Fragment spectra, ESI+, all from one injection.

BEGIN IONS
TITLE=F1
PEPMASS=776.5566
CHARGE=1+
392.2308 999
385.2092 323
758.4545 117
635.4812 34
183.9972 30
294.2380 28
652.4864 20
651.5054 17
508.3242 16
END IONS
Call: Composition C45H79NO7P+; not identified further. Likely class: Glycerophospholipids. This scan alone may not settle the call. Estimated probability 0.96. Retention 21.5 min.

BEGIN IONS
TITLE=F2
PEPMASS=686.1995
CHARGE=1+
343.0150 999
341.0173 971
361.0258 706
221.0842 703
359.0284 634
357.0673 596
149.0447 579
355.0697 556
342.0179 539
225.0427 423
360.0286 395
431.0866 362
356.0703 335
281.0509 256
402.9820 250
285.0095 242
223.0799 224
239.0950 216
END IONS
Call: By mass alone: 149.0447 C5H9O5+. Formula: undetermined. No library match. Retention 21.5 min.

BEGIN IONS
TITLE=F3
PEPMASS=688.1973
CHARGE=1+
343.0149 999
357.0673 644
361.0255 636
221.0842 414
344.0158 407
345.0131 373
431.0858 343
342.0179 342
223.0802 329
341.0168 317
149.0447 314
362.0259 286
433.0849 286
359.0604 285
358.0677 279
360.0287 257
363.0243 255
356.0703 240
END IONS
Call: By mass alone: 149.0447 C5H9O5+. Formula: undetermined. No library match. Retention 21.5 min.

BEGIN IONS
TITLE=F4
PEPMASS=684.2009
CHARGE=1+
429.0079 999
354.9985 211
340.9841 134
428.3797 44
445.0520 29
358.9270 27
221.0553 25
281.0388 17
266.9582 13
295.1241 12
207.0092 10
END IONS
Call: Reads as siloxane background ion. This scan alone may not settle the call. Estimated probability 0.93. Retention 21.6 min.

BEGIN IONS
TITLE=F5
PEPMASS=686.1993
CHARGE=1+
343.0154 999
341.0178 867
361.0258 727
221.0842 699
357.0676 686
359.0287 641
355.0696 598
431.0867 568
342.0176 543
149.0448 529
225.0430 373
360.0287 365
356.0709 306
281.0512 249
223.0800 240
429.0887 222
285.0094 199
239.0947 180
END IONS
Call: By mass alone: 149.0448 C5H9O5+. Formula: undetermined. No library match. Retention 21.7 min.

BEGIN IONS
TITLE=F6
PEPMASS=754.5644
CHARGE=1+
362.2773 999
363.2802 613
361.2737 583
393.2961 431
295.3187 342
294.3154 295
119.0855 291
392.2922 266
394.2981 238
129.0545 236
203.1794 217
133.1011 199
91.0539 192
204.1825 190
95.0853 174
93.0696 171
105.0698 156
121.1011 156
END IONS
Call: By mass alone: 133.1011 C10H13+, 129.0545 C6H9O3+, 121.1011 C9H13+, 119.0855 C9H11+, 105.0698 C8H9+, 95.0853 C7H11+, 93.0696 C7H9+, 91.0539 C7H7+. Possible markers: 91.0539 (benzyl or tropylium). Formula: undetermined. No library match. Retention 21.8 min.

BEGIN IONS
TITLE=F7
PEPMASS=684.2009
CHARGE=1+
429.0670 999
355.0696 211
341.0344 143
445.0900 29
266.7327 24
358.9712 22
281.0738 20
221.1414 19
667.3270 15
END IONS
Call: Reads as siloxane background ion. This scan alone may not settle the call. Estimated probability 0.93. Retention 21.8 min.

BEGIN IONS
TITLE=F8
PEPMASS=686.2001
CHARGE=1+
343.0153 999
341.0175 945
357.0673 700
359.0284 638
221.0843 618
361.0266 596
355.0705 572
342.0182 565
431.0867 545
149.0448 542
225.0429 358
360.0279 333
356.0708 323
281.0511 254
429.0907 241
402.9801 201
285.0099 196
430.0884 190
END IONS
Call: By mass alone: 149.0448 C5H9O5+. Formula: undetermined. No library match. Retention 21.8 min.

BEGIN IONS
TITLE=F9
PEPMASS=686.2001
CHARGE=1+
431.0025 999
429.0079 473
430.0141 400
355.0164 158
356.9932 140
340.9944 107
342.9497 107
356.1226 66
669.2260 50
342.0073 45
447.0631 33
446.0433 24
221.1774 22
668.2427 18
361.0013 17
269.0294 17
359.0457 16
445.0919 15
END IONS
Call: Reads as siloxane background ion. This scan alone may not settle the call. Estimated probability 0.93. Retention 21.8 min.

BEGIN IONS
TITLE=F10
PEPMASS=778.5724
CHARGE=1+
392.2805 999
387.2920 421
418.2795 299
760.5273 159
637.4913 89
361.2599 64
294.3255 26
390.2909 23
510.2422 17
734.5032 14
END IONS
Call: Ion formula probably C45H81NO7P+. Retention 21.8 min.
Annotated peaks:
392.2805 C23H38NO4+
387.2920 C28H37N+•

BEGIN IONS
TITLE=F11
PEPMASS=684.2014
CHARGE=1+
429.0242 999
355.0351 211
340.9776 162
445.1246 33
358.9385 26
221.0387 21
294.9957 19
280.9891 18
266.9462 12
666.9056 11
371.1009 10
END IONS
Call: Reads as siloxane background ion. This scan alone may not settle the call. Estimated probability 0.93. Retention 22.0 min.

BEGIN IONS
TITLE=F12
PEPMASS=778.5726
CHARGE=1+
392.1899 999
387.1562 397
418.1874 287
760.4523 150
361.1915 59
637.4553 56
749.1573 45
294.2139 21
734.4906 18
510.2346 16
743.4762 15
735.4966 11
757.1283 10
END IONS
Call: Ion formula probably C45H81NO7P+. Retention 22.0 min.
Annotated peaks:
387.1562 C18H28O7P+
361.1915 C21H30O3P+

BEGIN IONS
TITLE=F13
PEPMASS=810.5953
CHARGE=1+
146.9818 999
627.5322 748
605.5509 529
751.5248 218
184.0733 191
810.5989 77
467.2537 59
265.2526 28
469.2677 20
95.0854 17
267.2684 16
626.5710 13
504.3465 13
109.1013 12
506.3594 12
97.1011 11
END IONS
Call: Ion formula probably C44H86NNaO8P+. This scan alone may not settle the call. Estimated probability 0.89. Retention 22.1 min.
Annotated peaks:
810.5989 C44H86NNaO8P+ (precursor)
751.5248 C41H77NaO8P+
605.5509 C39H73O4+
467.2537 C23H41NaO6P+
146.9818 C2H5NaO4P+

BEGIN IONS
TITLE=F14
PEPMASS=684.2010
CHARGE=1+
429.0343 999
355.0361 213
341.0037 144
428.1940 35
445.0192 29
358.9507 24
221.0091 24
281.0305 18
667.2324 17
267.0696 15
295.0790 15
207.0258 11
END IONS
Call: Reads as siloxane background ion. This scan alone may not settle the call. Estimated probability 0.93. Retention 22.1 min.

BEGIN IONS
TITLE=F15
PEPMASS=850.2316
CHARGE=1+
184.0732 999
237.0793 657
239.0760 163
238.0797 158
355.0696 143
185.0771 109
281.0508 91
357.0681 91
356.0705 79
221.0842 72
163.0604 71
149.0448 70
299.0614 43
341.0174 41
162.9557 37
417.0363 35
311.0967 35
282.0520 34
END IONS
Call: By mass alone: 163.0604 C6H11O5+, 149.0448 C5H9O5+. Formula: undetermined. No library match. Retention 22.3 min.

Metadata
Organism: Homo sapiens
MS platform: LTQ Velos ETD
Study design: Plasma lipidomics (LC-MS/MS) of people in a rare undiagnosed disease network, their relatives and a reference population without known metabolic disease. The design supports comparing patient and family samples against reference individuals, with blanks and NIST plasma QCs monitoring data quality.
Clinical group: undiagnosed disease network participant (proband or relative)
Material: blood plasma
Method: LC-MS/MS lipidomics positive mode
Dataset: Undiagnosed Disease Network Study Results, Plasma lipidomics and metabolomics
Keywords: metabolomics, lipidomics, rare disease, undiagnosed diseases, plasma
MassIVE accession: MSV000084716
